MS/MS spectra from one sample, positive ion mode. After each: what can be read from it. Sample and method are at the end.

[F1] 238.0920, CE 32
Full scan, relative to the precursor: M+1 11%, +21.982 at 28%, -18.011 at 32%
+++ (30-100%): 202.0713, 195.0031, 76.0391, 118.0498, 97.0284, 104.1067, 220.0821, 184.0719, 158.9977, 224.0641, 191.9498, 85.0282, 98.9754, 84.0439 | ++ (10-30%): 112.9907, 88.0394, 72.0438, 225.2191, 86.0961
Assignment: Precursor loses H2O to 220.0821, 2 H2O to 202.0713, C6H10O5 to 76.0391. By mass alone: 118.0498 C4H8NO3+, 104.1067 C5H14NO+, 88.0394 C3H6NO2+, 85.0282 C4H5O2+, 84.0439 C4H6NO+, 76.0391 C2H6NO2+. Possible markers: 104.1067 (choline), 84.0439 (glutamate or glutamine fragment). Formula: undetermined. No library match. It comes off at 0.6 min.

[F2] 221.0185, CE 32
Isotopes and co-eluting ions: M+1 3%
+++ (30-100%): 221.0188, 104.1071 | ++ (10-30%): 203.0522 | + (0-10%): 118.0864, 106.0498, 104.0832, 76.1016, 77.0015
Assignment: The ion is C5H11NaO6P+. May be an in-source fragment. It comes off at 0.7 min.

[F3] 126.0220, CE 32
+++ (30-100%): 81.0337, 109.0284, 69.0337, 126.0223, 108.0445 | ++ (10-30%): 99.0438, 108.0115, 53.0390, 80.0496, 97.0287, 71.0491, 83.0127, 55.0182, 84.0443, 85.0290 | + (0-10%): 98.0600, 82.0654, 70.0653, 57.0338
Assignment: Ion formula probably C2H8NO3S+. The call may need more than this one scan. Some main peaks are unassigned, so the spectrum may be mixed. It comes off at 0.7 min.

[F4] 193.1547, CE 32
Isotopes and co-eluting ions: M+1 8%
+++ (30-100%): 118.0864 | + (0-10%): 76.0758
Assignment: The ion is C8H21N2O3+. (p = 0.92). It comes off at 0.7 min.
Peak formulas, by exact mass: 118.0864 C5H12NO2+ (C3H9NO lost)

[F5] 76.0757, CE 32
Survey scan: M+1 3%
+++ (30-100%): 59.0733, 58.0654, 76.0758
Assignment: [M+H]+ of C3H9NO: Trimethylamine N-oxide, C[N+](C)(C)[O-]. Likely class: Organonitrogen compounds. (p = 0.90). It comes off at 0.7 min.
Possible structures for C3H9NO [M+H]+ (probability): Trimethylamine N-oxide, C[N+](C)(C)[O-]: 0.90; none of these: 0.10
Peak formulas, by exact mass: 76.0758 precursor; 58.0654 C3H8N+ (H2O lost)

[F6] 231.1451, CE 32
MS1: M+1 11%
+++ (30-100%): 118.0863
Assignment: The ion is C9H19N4O3+. A better scan would help confirm this. (p = 0.90). It comes off at 0.7 min.
Peak formulas, by exact mass: 118.0863 C5H12NO2+

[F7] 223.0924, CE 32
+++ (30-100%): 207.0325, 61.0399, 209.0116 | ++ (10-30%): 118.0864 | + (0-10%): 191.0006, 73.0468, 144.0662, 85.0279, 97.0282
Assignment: The ion is C7H15N2O6+. The spectrum may be mixed. It comes off at 0.7 min.

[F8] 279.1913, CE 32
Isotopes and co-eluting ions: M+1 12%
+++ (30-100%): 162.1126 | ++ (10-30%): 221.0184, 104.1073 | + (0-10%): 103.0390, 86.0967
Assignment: Ion formula probably C12H27N2O5+. A better scan would help confirm this. (p = 0.76). It comes off at 0.7 min.
Peak formulas, by exact mass: 162.1126 C7H16NO3+; 104.1073 C5H14NO+

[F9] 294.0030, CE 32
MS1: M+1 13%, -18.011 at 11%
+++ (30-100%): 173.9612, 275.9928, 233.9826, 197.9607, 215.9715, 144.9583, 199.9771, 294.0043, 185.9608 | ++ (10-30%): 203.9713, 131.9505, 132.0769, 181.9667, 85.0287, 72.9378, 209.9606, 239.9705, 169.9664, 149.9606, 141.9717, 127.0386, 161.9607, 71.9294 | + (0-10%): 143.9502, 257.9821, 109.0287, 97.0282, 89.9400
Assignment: Likely inorganic or metal-containing ion. (p = 0.80). It comes off at 0.7 min.

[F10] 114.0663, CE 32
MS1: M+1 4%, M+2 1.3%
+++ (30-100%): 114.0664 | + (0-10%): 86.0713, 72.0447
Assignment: [M+H]+ of C4H7N3O; best candidate, uncertain: Creatinine, CN1CC(=O)NC1=N. A better scan would help confirm this. (p = 0.55). It comes off at 0.7 min.
Possible structures for C4H7N3O [M+H]+ (probability): Creatinine, CN1CC(=O)NC1=N: 0.55; none of these: 0.45
Peak formulas, by exact mass: 114.0664 precursor; 86.0713 C3H8N3+ (CO lost); 72.0447 C3H6NO+ (CH2N2 lost)

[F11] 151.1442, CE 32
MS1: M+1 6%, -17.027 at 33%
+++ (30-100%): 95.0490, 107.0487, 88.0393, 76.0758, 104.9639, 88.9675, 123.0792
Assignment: The ion is C6H19N2O2+. This ion alone may not settle the call. Some main peaks are unassigned, so the spectrum may be mixed. It comes off at 0.7 min.

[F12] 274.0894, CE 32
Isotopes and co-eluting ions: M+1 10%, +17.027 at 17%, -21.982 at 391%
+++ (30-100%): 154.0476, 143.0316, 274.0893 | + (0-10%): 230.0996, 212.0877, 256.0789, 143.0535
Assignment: Likely CC(NC(C=O)C(O)C(O)C(O)CO)C(=O)O (C9H17NO7, [M+Na]+). (p = 0.81). It comes off at 0.7 min.
Possible structures for C9H17NO7 [M+Na]+ (probability): CC(NC(C=O)C(O)C(O)C(O)CO)C(=O)O: 0.81; CC(NC1C(O)OC(CO)C(O)C1O)C(=O)O (in silico): 0.03; none of these: 0.16
Peak formulas, by exact mass: 274.0893 precursor; 230.0996 C8H17NNaO5+ (CO2 lost); 154.0476 C5H9NNaO3+; 143.0316 C4H8NaO4+

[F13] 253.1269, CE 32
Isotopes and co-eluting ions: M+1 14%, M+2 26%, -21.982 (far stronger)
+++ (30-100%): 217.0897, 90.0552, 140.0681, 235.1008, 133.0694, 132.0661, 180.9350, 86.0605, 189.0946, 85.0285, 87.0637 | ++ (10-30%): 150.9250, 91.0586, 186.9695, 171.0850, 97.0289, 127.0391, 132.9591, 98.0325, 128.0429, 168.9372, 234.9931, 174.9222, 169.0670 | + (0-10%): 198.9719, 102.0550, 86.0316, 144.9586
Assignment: The ion is C9H18N4NaO3+. This ion alone may not settle the call. It comes off at 0.7 min.

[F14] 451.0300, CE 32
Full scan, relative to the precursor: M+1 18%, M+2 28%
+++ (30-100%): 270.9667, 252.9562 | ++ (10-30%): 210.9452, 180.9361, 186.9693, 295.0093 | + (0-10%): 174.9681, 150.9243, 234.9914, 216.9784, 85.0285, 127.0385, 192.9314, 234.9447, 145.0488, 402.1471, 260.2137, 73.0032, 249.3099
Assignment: Likely inorganic or metal-containing ion. (p = 0.80). It comes off at 0.7 min.

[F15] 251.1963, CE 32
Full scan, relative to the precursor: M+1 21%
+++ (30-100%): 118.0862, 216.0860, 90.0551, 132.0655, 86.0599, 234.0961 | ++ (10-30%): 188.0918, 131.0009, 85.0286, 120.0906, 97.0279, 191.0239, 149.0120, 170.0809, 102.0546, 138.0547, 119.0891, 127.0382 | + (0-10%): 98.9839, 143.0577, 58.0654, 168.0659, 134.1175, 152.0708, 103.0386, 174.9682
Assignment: By mass alone: 134.1175 C6H16NO2+, 118.0862 C5H12NO2+, 90.0551 C3H8NO2+, 58.0654 C3H8N+. Formula: undetermined. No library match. It comes off at 0.7 min.

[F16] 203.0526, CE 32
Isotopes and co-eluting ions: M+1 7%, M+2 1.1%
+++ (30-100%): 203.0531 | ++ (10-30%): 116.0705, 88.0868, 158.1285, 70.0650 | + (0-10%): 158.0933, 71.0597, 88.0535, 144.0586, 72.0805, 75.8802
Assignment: Formula: undetermined. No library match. It comes off at 0.7 min.

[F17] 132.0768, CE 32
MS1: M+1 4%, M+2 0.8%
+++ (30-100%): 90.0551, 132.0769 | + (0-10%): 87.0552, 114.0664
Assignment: Likely Creatine, CN(CC(=O)O)C(=N)N (C4H9N3O2, [M+H]+). Likely class: Carboxylic acids and derivatives. (p = 0.86). It comes off at 0.7 min.
Possible structures for C4H9N3O2 [M+H]+ (probability): Creatine, CN(CC(=O)O)C(=N)N: 0.86; none of these: 0.14
Peak formulas, by exact mass: 132.0769 precursor; 90.0551 C3H8NO2+ (CH2N2 lost)

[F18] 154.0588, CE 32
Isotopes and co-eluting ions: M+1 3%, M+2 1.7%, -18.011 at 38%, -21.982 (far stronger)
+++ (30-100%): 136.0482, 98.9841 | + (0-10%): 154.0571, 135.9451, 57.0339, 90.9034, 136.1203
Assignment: Likely Creatine, CN(CC(=O)O)C(=N)N (C4H9N3O2, [M+Na]+). Likely class: Carboxylic acids and derivatives. This ion alone may not settle the call. (p = 0.80). It comes off at 0.7 min.
Peak formulas, by exact mass: 154.0571 precursor; 136.0482 C4H7N3NaO+ (H2O lost); 57.0339 C3H5O+ (CH4N3NaO lost)

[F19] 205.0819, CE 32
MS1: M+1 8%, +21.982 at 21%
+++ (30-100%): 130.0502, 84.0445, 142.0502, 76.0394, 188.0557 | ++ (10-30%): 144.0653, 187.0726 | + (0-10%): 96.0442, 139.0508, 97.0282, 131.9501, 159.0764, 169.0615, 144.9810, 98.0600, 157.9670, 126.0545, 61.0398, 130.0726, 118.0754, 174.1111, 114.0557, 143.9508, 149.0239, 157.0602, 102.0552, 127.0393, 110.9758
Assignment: Precursor loses NH3 to 188.0557, H2O to 187.0726, C2H5NO2 to 130.0502, C5H7NO3 to 76.0394. By mass alone: 159.0764 C6H11N2O3+, 144.0653 C6H10NO3+, 142.0502 C6H8NO3+, 139.0508 C6H7N2O2+, 130.0502 C5H8NO3+, 98.0600 C5H8NO+, 97.0282 C5H5O2+, 96.0442 C5H6NO+, 84.0445 C4H6NO+, 76.0394 C2H6NO2+. Possible markers: 84.0445 (glutamate or glutamine fragment). Formula: undetermined. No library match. It comes off at 0.7 min.

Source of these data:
Sample origin: Homo sapiens
Acquired on: Thermo Q Exactive HF-X Orbitrap
This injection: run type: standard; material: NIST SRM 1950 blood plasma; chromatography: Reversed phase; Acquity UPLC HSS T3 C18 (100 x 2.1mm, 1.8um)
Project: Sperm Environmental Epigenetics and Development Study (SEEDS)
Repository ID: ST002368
